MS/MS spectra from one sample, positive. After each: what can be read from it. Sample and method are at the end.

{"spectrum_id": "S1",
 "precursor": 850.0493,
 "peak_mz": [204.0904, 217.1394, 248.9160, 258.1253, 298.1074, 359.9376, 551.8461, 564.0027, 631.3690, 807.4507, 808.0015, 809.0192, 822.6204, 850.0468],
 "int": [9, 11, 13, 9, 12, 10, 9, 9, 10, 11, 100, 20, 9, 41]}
Mass differences fit C3H6 to 808.0015. No formula scored well. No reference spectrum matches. RT 3.7 min.

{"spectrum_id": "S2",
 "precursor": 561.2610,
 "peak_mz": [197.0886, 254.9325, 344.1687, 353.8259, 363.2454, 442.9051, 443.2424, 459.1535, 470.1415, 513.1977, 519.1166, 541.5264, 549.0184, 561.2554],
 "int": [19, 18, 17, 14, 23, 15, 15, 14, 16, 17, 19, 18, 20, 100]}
Ion formula C24H42NaO13+; adduct and structure open. This ion alone may not settle the call. RT 3.6 min.

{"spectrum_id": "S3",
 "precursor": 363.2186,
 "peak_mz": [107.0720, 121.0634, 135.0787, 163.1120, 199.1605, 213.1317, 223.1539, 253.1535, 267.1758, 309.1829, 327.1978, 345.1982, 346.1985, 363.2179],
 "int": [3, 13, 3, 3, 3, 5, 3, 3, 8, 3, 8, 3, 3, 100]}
Best ion formula, uncertain: C21H31O5+. RT 3.6 min.

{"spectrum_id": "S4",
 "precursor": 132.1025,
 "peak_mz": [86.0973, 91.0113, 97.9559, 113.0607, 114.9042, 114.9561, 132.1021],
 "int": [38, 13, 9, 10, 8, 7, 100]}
Likely formula C6H13NO2 ([M+H]+, ion C6H14NO2+). RT 5.0 min.

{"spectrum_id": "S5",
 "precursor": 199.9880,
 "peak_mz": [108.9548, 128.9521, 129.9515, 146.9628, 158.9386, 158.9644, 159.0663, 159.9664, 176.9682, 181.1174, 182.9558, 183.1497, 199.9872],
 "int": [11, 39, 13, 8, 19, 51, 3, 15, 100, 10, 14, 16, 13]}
Likely inorganic or metal-containing ion. (p = 0.80). RT 3.7 min.

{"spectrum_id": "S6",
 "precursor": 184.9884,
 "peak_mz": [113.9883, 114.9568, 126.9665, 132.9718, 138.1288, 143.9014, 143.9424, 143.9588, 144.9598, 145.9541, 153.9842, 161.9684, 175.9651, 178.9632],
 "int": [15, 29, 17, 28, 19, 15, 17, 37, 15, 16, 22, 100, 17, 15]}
Likely inorganic or metal-containing ion. This scan alone may not settle the call. (p = 0.77). RT 4.6 min.

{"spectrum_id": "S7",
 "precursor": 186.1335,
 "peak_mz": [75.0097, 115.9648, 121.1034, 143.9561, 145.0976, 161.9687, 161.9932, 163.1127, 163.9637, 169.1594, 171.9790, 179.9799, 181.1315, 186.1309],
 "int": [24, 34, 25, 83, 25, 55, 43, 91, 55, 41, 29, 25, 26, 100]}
No formula scored well. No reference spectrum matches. RT 3.8 min.

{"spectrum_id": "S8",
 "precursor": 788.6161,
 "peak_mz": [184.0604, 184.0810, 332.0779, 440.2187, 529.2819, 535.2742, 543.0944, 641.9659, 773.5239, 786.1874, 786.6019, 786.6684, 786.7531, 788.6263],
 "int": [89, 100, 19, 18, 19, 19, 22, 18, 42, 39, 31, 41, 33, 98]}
Best ion formula, uncertain: C44H87NO8P+. This scan alone may not settle the call. RT 5.6 min.

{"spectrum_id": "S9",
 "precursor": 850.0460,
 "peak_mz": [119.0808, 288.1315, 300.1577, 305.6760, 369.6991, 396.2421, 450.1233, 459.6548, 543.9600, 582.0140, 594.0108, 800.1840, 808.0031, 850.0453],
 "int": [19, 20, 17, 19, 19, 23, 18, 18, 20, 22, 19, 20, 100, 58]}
Mass differences fit C3H6 to 808.0031. By mass alone: 119.0808 C4H11N2O2+. No formula scored well. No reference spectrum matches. RT 5.9 min.

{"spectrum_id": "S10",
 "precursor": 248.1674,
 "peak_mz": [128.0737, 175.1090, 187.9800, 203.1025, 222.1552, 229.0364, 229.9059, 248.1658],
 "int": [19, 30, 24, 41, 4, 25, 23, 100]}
Best ion formula, uncertain: C15H22NO2+. Much of the strong signal is not assigned to this ion. RT 4.3 min.

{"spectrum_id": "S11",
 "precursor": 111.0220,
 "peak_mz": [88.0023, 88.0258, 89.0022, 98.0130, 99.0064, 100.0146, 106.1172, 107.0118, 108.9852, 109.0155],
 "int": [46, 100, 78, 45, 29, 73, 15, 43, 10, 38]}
Best ion formula, uncertain: C2H8O3P+. This scan alone may not settle the call. Much of the strong signal is not assigned to this ion. RT 5.4 min.

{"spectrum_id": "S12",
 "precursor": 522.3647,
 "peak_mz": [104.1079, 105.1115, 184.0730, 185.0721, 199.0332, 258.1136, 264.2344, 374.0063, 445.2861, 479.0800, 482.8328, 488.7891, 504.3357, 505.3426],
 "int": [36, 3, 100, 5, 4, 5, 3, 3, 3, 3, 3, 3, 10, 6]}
Ion formula C26H53NO7P+; adduct and structure open. Class: Glycerophospholipids. This scan alone may not settle the call. (p = 0.94). RT 6.2 min.
Fragment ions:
- 104.1079 C5H14NO+
- 184.0730 C5H15NO4P+

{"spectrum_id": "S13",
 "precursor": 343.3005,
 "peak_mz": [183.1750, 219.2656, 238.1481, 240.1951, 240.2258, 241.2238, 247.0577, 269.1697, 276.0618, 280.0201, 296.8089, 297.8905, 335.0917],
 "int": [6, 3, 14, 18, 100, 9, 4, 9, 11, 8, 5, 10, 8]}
Best ion formula, uncertain: C19H39N2O3+. This scan alone may not settle the call. Much of the strong signal is not assigned to this ion. RT 4.6 min.

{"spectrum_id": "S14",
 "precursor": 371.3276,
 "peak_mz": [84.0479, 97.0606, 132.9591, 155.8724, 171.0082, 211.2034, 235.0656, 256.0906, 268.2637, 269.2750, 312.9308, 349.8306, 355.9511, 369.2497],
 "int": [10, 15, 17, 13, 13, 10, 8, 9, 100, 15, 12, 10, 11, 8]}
Ranked ion formulas (unconfirmed): C21H43N2O3+ 0.08. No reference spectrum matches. RT 5.3 min.

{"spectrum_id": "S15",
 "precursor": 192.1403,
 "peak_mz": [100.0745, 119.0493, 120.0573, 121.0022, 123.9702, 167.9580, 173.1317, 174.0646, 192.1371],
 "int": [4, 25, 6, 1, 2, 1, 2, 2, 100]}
[M+H]+ of C12H17NO; best candidate, uncertain: DEET, CCN(CC)C(=O)c1cccc(C)c1. Class: Benzene and substituted derivatives. (p = 0.51). RT 4.1 min.
Fragment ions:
- 100.0745 C5H10NO+ loss of C7H8
- 119.0493 C8H7O+ loss of C4H11N
- 192.1371 C12H18NO+ (precursor)
Structure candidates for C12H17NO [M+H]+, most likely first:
- DEET, CCN(CC)C(=O)c1cccc(C)c1, p=51%
- N,N-diethyl-4-methylbenzamide, CCN(CC)C(=O)c1ccc(C)cc1, p=14%
- N,N-diethyl-2-methylbenzamide, CCN(CC)C(=O)c1ccccc1C, p=4%
- other, p=31%

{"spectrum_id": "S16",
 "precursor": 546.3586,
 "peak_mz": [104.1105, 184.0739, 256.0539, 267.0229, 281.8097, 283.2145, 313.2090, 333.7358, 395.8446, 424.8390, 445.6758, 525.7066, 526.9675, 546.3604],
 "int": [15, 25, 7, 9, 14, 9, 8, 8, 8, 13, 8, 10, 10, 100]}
Ion formula C28H53NO7P+; adduct and structure open. This scan alone may not settle the call. RT 6.0 min.

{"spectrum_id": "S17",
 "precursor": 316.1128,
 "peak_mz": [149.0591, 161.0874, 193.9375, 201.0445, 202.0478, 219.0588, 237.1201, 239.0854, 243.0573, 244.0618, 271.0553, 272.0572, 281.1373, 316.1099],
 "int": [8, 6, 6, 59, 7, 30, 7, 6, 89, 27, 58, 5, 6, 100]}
Mass differences fit C2H7N to 271.0553. Ranked ion formulas (unconfirmed): C16H18N3O2S+ 0.61. If right, neutral C16H17N3O2S, [M+H]+. Assuming C16H18N3O2S+: main product ions: 271.0553 C14H11N2O2S+, 243.0573 C13H11N2OS+, 239.0854 C11H15N2O2S+, 219.0588 C11H11N2OS+. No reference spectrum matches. RT 3.5 min.

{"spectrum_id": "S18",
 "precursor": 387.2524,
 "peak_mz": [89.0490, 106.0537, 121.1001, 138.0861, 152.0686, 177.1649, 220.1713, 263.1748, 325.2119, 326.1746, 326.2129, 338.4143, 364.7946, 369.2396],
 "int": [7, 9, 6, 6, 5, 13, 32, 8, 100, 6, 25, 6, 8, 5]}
Ranked ion formulas (unconfirmed): C19H35N2O6+ 0.30. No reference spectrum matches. RT 3.7 min.

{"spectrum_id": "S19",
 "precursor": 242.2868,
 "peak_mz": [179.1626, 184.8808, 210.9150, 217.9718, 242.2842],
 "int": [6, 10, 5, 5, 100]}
Best ion formula, uncertain: C16H36N+. RT 5.5 min.

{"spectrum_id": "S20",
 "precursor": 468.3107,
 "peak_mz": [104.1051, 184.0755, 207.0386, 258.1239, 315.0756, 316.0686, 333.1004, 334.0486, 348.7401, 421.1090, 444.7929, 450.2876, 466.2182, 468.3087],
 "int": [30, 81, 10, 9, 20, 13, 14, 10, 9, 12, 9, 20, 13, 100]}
Best ion formula, uncertain: C22H47NO7P+. RT 5.4 min.

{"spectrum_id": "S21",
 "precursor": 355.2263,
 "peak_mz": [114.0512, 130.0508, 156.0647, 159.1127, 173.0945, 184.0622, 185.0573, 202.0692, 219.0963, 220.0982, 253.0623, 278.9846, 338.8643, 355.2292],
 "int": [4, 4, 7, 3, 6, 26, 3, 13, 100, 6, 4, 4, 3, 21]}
Ranked ion formulas (unconfirmed): C18H31N2O5+ 0.09. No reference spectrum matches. RT 3.6 min.

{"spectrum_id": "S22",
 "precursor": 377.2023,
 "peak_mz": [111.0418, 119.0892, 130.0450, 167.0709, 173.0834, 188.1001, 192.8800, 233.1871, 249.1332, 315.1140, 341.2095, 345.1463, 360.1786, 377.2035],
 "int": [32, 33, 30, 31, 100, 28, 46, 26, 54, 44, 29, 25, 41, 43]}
Best ion formula, uncertain: C21H29O6+. This scan alone may not settle the call. RT 3.8 min.

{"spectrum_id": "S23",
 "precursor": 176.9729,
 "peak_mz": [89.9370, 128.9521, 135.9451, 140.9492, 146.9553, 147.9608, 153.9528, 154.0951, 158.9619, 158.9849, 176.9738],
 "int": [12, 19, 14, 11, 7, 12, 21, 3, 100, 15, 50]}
[M+H]+ of CH6O6P2; best candidate, uncertain: Medronic acid, O=P(O)(O)CP(=O)(O)O. Class: Organic phosphonic acids and derivatives. (p = 0.53). RT 4.3 min.
Fragment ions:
- 128.9521 H3O4P2+ loss of CH4O2
- 140.9492 CH3O4P2+ loss of 2 H2O
- 158.9619 CH5O5P2+ loss of H2O
- 176.9738 CH7O6P2+ (precursor)
Structure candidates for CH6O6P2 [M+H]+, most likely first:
- Medronic acid, O=P(O)(O)CP(=O)(O)O, p=53%
- other, p=47%

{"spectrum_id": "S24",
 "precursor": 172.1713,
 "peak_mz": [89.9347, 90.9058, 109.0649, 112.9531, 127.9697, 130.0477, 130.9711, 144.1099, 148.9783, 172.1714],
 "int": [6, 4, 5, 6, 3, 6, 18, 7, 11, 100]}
Best ion formula, uncertain: C10H22NO+. RT 4.3 min.

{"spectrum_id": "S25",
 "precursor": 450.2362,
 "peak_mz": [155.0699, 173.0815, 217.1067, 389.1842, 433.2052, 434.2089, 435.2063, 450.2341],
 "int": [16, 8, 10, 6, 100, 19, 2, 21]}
Likely 1,4,7,14,17,20-hexaoxacyclohexacosane-8,13,21,26-tetrone, O=C1CCCCC(=O)OCCOCCOC(=O)CCCCC(=O)OCCOCCO1 (C20H32O10, [M+NH4]+). Class: Carboxylic acids and derivatives. (p = 0.73). RT 4.0 min.
Fragment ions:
- 155.0699 C8H11O3+
- 173.0815 C8H13O4+
- 217.1067 C10H17O5+
- 389.1842 C18H29O9+ loss of C2H7NO
- 433.2052 C20H33O10+ loss of NH3
- 450.2341 C20H36NO10+ (precursor)
Structure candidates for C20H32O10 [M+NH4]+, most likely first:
- 1,4,7,14,17,20-hexaoxacyclohexacosane-8,13,21,26-tetrone, O=C1CCCCC(=O)OCCOCCOC(=O)CCCCC(=O)OCCOCCO1, p=73%
- other, p=27%

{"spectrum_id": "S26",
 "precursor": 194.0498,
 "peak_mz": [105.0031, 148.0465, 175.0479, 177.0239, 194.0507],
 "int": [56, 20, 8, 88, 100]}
Best ion formula, uncertain: C6H12NO4S+. (p = 0.89). RT 3.9 min.
Fragment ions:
- 177.0239 C6H9O4S+ loss of NH3
- 194.0507 C6H12NO4S+ (precursor)

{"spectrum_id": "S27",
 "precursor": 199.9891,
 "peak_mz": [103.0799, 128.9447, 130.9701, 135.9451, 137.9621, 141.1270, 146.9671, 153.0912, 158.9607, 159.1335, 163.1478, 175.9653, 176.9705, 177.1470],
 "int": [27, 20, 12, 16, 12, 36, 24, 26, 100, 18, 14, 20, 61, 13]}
Likely inorganic or metal-containing ion. This scan alone may not settle the call. (p = 0.78). RT 4.9 min.

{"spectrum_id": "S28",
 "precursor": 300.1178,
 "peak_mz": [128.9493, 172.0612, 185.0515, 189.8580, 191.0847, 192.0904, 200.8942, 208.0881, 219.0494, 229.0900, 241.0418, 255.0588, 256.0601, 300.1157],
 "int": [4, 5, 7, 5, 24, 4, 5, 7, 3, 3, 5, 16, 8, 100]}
Mass differences fit C2H7N to 255.0588, C3H9N to 241.0418. No formula scored well. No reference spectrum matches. RT 3.5 min.

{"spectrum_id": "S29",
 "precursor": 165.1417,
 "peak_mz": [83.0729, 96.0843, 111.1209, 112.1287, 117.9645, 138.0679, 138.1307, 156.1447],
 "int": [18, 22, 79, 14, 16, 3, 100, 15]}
Ion formula C10H17N2+; adduct and structure open. This scan alone may not settle the call. Much of the strong signal is not assigned to this ion. RT 4.1 min.

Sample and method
Organism or sample type: Homo sapiens
Instrument: maXis
Preparation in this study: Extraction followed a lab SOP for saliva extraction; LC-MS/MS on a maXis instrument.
Study design: Cultures of human cells and their media were analysed by LC-MS on a maXis instrument.
Sample: material: cell culture; method: maXis
Study: Human cell cultures
Tags: cell cultures, media
Accession: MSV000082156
